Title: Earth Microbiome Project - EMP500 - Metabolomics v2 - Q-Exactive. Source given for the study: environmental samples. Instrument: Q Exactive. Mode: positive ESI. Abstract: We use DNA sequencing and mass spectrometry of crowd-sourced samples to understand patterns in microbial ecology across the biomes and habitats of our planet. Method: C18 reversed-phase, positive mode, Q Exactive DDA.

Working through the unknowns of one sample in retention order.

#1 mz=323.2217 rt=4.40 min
(55.055 11) C4H7+
(67.055 20) C5H7+
(79.054 16) C6H7+
(81.070 32) C6H9+
(91.054 13) C7H7+
(93.070 22) C7H9+
(95.049 14) C6H7O+
(95.086 19) C7H11+
(105.070 16) C8H9+
(107.085 18) C8H11+
(109.065 21) C7H9O+
(111.081 15) C7H11O+
(119.085 19) C9H11+
(121.101 25)
(131.086 16) C10H11+
(133.101 31)
(135.080 12) C9H11O+
(135.117 13)
(147.117 26)
(171.117 13) C13H15+
(189.164 12) C14H21+
(203.180 13) C15H23+
(213.164 25) C16H21+
(231.175 22) C16H23O+ (C3H8O3 lost)
(269.044 100)
(287.055 99)
(305.175 31)
(323.221 20) precursor
Assignment: Ion formula C19H31O4+; adduct and structure open. Estimated probability 1.00.

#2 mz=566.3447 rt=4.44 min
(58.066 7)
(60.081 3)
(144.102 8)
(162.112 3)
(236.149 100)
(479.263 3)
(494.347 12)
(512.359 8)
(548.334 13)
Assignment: Losses from the precursor: H2O to 548.334. Low-mass fragments fit 144.102 C7H14NO2+, 58.066 C3H8N+. Tentative formulas, best first: C29H48N3O8+ 0.18; C32H49NNaO6+ 0.14; C29H53KNO7+ 0.08.

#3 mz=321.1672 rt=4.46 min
(57.034 20) C3H5O+
(81.070 19) C6H9+
(91.054 22) C7H7+
(93.070 16) C7H9+
(95.085 15) C7H11+
(105.070 23) C8H9+
(117.070 23) C9H9+
(119.086 23) C9H11+
(131.086 38) C10H11+
(133.101 24)
(135.080 19) C9H11O+
(141.070 14) C11H9+
(143.086 16) C11H11+
(145.101 58) C11H13+
(155.085 14) C12H11+
(159.117 18) C12H15+
(169.101 38) C13H13+
(173.132 13) C13H17+
(183.117 16) C14H15+
(185.132 22) C14H17+
(187.112 19) C13H15O+
(187.148 84) C14H19+
(191.143 14) C13H19O+
(201.164 38) C15H21+
(211.148 62)
(229.159 89) C16H21O+ (H5NaO4 lost)
(247.169 16) C16H23O2+ (H3NaO3 lost)
(321.167 100) precursor
Assignment: Likely formula C16H26O5 ([M+Na]+, ion C16H26NaO5+). Estimated probability 0.75.

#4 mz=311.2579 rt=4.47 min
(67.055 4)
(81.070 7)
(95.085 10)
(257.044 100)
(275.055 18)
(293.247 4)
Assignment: Ion formula C19H35O3+; adduct and structure open. Much of the strong signal is not assigned to this ion.

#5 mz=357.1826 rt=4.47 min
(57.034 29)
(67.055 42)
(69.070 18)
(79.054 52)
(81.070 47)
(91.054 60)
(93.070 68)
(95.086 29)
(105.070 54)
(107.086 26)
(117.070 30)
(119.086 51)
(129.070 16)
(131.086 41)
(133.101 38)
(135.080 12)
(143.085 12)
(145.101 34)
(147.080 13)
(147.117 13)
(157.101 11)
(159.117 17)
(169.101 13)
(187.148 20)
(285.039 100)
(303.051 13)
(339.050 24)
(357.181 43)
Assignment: Low-mass fragments fit 169.101 C13H13+, 159.117 C12H15+, 157.101 C12H13+, 145.101 C11H13+, 143.085 C11H11+, 135.080 C9H11O+, 131.086 C10H11+, 129.070 C10H9+, 119.086 C9H11+, 117.070 C9H9+, 107.086 C8H11+, 105.070 C8H9+, 95.086 C7H11+, 93.070 C7H9+, 91.054 C7H7+, 81.070 C6H9+, 79.054 C6H7+, 69.070 C5H9+, 67.055 C5H7+, 57.034 C3H5O+.

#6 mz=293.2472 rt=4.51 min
(55.055 30) C4H7+
(57.070 43) C4H9+
(67.055 59) C5H7+
(69.070 27) C5H9+
(79.054 31) C6H7+
(81.070 100) C6H9+
(83.086 42) C6H11+
(85.065 33) C5H9O+
(91.054 29) C7H7+
(93.070 48) C7H9+
(95.049 30) C6H7O+
(95.085 86) C7H11+
(105.070 28) C8H9+
(107.085 43) C8H11+
(109.101 41) C8H13+
(119.086 31) C9H11+
(121.101 41)
(123.080 23) C8H11O+
(131.085 25) C10H11+
(133.101 31)
(135.117 28)
(137.096 48) C9H13O+
(149.096 23) C10H13O+
(151.112 28) C10H15O+
(163.112 27) C11H15O+
(165.127 26) C11H17O+
(275.201 92)
(293.247 45) precursor
Assignment: A weak lead: FA 18:3 methyl ester, C19H32O2, [M+H]+. Estimated probability 0.56.

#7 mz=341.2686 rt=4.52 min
(57.070 29) C4H9+
(67.055 16) C5H7+
(71.086 17) C5H11+
(79.054 8) C6H7+
(81.070 26) C6H9+
(83.086 14) C6H11+
(93.070 14) C7H9+
(95.086 22) C7H11+
(97.101 14) C7H13+
(107.085 11) C8H11+
(109.101 15) C8H13+
(119.085 8) C9H11+
(121.101 15)
(123.117 8) C9H15+
(125.096 11) C8H13O+
(133.101 9)
(135.116 8)
(141.127 16) C9H17O+
(149.096 9) C10H13O+
(169.159 19) C11H21O+
(183.174 11) C12H23O+
(189.112 8) C9H17O4+
(259.242 8) C19H31+ (CH6O4 lost)
(269.044 100)
(287.055 82)
(305.247 36) C20H33O2+ (2 H2O lost)
(323.055 86)
(323.258 37) C20H35O3+ (H2O lost)
Assignment: Likely formula C20H36O4 ([M+H]+, ion C20H37O4+). Estimated probability 0.83.

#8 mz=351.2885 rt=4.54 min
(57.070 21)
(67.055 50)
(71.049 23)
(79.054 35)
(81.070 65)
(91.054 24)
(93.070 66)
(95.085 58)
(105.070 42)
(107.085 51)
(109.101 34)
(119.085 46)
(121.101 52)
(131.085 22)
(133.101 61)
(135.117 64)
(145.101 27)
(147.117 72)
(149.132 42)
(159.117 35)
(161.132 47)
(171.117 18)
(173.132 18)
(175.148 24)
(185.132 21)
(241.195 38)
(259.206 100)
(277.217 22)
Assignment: Low-mass fragments fit 161.132 C12H17+, 149.132 C11H17+, 145.101 C11H13+, 131.085 C10H11+, 119.085 C9H11+, 109.101 C8H13+, 107.085 C8H11+, 105.070 C8H9+, 95.085 C7H11+, 93.070 C7H9+, 91.054 C7H7+, 81.070 C6H9+, 79.054 C6H7+, 71.049 C4H7O+, 67.055 C5H7+, 57.070 C4H9+. Tentative formulas, best first: C22H39O3+ 0.33.

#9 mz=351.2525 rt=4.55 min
(57.070 21) C4H9+
(67.055 50) C5H7+
(69.070 19) C5H9+
(79.054 41) C6H7+
(81.070 58) C6H9+
(91.054 28) C7H7+
(93.070 52) C7H9+
(95.086 53) C7H11+
(105.070 36) C8H9+
(107.086 51) C8H11+
(109.101 33) C8H13+
(119.086 41) C9H11+
(121.101 61)
(131.086 25) C10H11+
(133.101 53)
(135.117 68)
(145.101 29) C11H13+
(147.117 72)
(149.132 50) C11H17+
(159.117 35) C12H15+
(161.132 46) C12H17+
(173.133 19) C13H17+
(175.148 26) C13H19+
(185.132 22) C14H17+
(241.195 37) C18H25+
(259.206 100) C18H27O+ (C3H8O3 lost)
(277.216 27) C18H29O2+ (C3H6O2 lost)
(351.254 62) precursor
Assignment: Likely formula C21H34O4 ([M+H]+, ion C21H35O4+). Estimated probability 0.93.

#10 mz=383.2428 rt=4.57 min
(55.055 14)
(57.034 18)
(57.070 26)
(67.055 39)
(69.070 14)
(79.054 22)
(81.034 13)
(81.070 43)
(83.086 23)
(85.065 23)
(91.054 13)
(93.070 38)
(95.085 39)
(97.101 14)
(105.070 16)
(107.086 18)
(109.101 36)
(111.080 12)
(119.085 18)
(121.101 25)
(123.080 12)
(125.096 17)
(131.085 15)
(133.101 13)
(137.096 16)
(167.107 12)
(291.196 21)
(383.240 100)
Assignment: Tentative formulas, best first: C21H35O6+ 0.87. Assuming C21H35O6+: fragments: 291.196 C18H27O3+, 167.107 C10H15O2+, 137.096 C9H13O+, 131.085 C10H11+, 125.096 C8H13O+, 123.080 C8H11O+, 119.085 C9H11+, 111.080 C7H11O+, 109.101 C8H13+, 107.086 C8H11+, 105.070 C8H9+, 97.101 C7H13+, 95.085 C7H11+, 93.070 C7H9+, 91.054 C7H7+, 85.065 C5H9O+, 83.086 C6H11+, 81.070 C6H9+, 81.034 C5H5O+, 79.054 C6H7+, 69.070 C5H9+, 67.055 C5H7+, 57.070 C4H9+, 57.034 C3H5O+, 55.055 C4H7+. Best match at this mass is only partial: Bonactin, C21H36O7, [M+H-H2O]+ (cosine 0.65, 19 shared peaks).

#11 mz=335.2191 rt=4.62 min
(57.034 5) C3H5O+
(67.055 10) C5H7+
(69.070 3) C5H9+
(79.054 5) C6H7+
(81.070 13) C6H9+
(83.049 5) C5H7O+
(83.086 4) C6H11+
(91.054 5) C7H7+
(93.070 10) C7H9+
(95.049 4) C6H7O+
(95.085 12) C7H11+
(105.070 4) C8H9+
(107.049 3) C7H7O+
(107.085 8) C8H11+
(109.065 7) C7H9O+
(109.101 6) C8H13+
(119.085 6) C9H11+
(121.101 8)
(123.080 3) C8H11O+
(131.086 5) C10H11+
(133.101 6)
(135.080 4) C9H11O+
(145.101 5) C11H13+
(149.097 4) C10H13O+
(159.117 4) C12H15+
(317.209 8) C18H30NaO3+ (H2O lost)
(317.247 4)
(335.219 100) precursor
Assignment: Best ion formula, uncertain: C18H32NaO4+. Estimated probability 0.64.

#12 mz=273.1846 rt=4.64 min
(67.055 10) C5H7+
(81.070 11) C6H9+
(91.054 11) C7H7+
(93.070 10) C7H9+
(95.086 10) C7H11+
(105.070 13) C8H9+
(107.085 10) C8H11+
(117.070 13) C9H9+
(119.085 16) C9H11+
(131.085 28) C10H11+
(133.101 13)
(143.085 16) C11H11+
(145.101 32) C11H13+
(147.080 20) C10H11O+
(157.101 17) C12H13+
(159.117 15) C12H15+
(161.096 18) C11H13O+
(163.112 11) C11H15O+
(171.117 13) C13H15+
(175.075 14) C11H11O2+ (C7H14 lost)
(199.075 11)
(217.086 21)
(227.070 63)
(245.081 30)
(245.190 12) C17H25O+ (CO lost)
(255.065 82)
(255.174 15) C18H23O+ (H2O lost)
(273.185 100) precursor
Assignment: Ion formula C18H25O2+; adduct and structure open. Estimated probability 1.00.

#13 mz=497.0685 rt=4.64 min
(141.016 27) C4H6NaO4+
(236.149 3)
(335.053 44) C17H12NaO6+
(339.050 3)
(361.032 100) C18H10NaO7+
(379.042 94) C18H12NaO8+
Assignment: Likely Succinprotocetraric acid, Cc1cc(O)c(C=O)c2c1C(=O)Oc1c(COC(=O)CCC(=O)O)c(O)c(C(=O)O)c(C)c1O2 or a close isomer (C22H18O12, [M+Na]+). Class: Depsides and depsidones. Estimated probability 0.86.
Chance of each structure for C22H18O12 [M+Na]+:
  Cc1cc(O)c(C=O)c2c1C(=O)Oc1c(COCOC=CC(=O)O)c(O)c(C(=O)O)c(C)c1O2 (0.27)
  Succinprotocetraric acid, Cc1cc(O)c(C=O)c2c1C(=O)Oc1c(COC(=O)CCC(=O)O)c(O)c(C(=O)O)c(C)c1O2 (0.22)
  none of these (0.51)

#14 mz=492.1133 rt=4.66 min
(285.039 88) C15H9O6+
(303.050 18) C15H11O7+
(339.050 100) C18H11O7+
(357.060 54) C18H13O8+
Assignment: Tentatively Succinprotocetraric acid, Cc1cc(O)c(C=O)c2c1C(=O)Oc1c(COC(=O)CCC(=O)O)c(O)c(C(=O)O)c(C)c1O2 (C22H18O12, [M+NH4]+). Estimated probability 0.55.
Chance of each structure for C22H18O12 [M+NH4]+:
  Succinprotocetraric acid, Cc1cc(O)c(C=O)c2c1C(=O)Oc1c(COC(=O)CCC(=O)O)c(O)c(C(=O)O)c(C)c1O2 (0.55)
  Cc1cc(O)c(C=O)c2c1C(=O)Oc1c(COCOC=CC(=O)O)c(O)c(C(=O)O)c(C)c1O2 (0.12)
  none of these (0.33)

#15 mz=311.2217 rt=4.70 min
(55.055 10) C4H7+
(67.055 26) C5H7+
(71.086 39) C5H11+
(79.054 11) C6H7+
(81.070 22) C6H9+
(83.086 14) C6H11+
(91.054 9) C7H7+
(93.070 16) C7H9+
(95.085 25) C7H11+
(97.101 10) C7H13+
(99.080 29) C6H11O+
(107.086 11) C8H11+
(109.101 32) C8H13+
(119.086 11) C9H11+
(121.101 9)
(133.101 11)
(137.096 11) C9H13O+
(139.112 44) C9H15O+
(151.112 26) C10H15O+
(155.106 11) C9H15O2+
(163.112 12) C11H15O+
(173.117 14) C9H17O3+
(177.127 12) C12H17O+
(257.044 100)
(275.055 22)
(275.200 18) C18H27O2+ (2 H2O lost)
(293.211 68) C18H29O3+ (H2O lost)
(311.221 12) precursor
Assignment: Ion formula C18H31O4+; adduct and structure open. Estimated probability 1.00.

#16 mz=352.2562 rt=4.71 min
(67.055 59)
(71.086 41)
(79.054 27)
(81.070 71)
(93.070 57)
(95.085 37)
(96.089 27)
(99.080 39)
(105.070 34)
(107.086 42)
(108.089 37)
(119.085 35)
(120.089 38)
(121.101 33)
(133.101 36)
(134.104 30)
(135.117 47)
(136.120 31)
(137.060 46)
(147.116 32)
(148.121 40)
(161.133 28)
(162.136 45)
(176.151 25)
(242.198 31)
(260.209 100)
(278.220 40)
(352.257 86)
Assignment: Ion formula C21H35O4+; adduct and structure open. What was isolated is the M+1 isotope of that ion. Estimated probability 0.92.

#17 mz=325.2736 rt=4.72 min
(55.055 7) C4H7+
(57.034 10) C3H5O+
(57.070 14) C4H9+
(67.055 25) C5H7+
(69.070 12) C5H9+
(71.086 7) C5H11+
(79.054 10) C6H7+
(81.070 36) C6H9+
(83.086 10) C6H11+
(91.054 8) C7H7+
(93.070 13) C7H9+
(95.086 45) C7H11+
(97.101 6) C7H13+
(105.070 8) C8H9+
(107.085 15) C8H11+
(109.101 24) C8H13+
(121.101 15)
(123.117 7) C9H15+
(131.085 7) C10H11+
(133.101 11)
(135.117 12)
(149.132 7) C11H17+
(155.143 8) C10H19O+
(169.159 7) C11H21O+
(271.060 100)
(289.071 17)
(289.252 6) C20H33O+ (2 H2O lost)
(307.263 24) C20H35O2+ (H2O lost)
Assignment: Ion formula C20H37O3+; adduct and structure open. Estimated probability 1.00.

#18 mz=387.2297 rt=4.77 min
(55.055 18) C4H7+
(57.034 32) C3H5O+
(67.055 64) C5H7+
(69.070 27) C5H9+
(71.049 10) C4H7O+
(79.054 64) C6H7+
(81.070 92) C6H9+
(83.086 17) C6H11+
(91.054 32) C7H7+
(93.070 100) C7H9+
(95.086 84) C7H11+
(105.070 36) C8H9+
(107.086 69) C8H11+
(109.101 30) C8H13+
(117.070 11) C9H9+
(119.086 33) C9H11+
(121.101 53)
(131.085 19) C10H11+
(133.101 34)
(135.117 41)
(145.101 16) C11H13+
(147.117 29)
(149.132 23) C11H17+
(159.117 15) C12H15+
(161.132 16) C12H17+
(259.206 16) C18H27O+
(277.216 11) C18H29O2+
(387.230 73) precursor
Assignment: Best ion formula, uncertain: C25H32NaO2+. Another ion of the same compound would help confirm this. Estimated probability 0.74.

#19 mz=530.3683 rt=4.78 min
(58.066 6) C3H8N+
(60.081 3)
(144.102 9) C7H14NO2+
(162.112 3)
(236.149 100) C10H22NO5+
(372.238 4) C19H34NO6+
(390.248 14) C19H36NO7+
(430.280 6) C22H40NO7+
(494.347 8) C28H48NO6+ (2 H2O lost)
(512.358 13) C28H50NO7+ (H2O lost)
(530.368 4) precursor
Assignment: A weak lead: LDGTS 18:2;O2, C28H51NO8, [M+H]+. Estimated probability 0.61.
